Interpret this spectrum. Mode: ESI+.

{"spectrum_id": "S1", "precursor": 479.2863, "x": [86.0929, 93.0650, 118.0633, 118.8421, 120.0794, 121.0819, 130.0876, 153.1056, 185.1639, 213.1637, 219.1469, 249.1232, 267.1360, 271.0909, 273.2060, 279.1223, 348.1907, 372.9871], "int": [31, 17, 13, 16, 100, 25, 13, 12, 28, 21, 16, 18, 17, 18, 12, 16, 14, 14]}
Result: Ion formula probably C24H39N4O6+. It comes off at 208 s.

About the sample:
Study organism: Pseudomonas aeruginosa group
Mass spectrometer: maXis
Study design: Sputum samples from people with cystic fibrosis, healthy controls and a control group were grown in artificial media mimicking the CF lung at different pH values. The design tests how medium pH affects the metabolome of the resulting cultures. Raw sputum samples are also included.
This injection: setting: pH 5; health: cystic fibrosis; material: sputum culture in artificial CF medium
Title: WinCF pH Experiments
Tags: cystic fibrosis
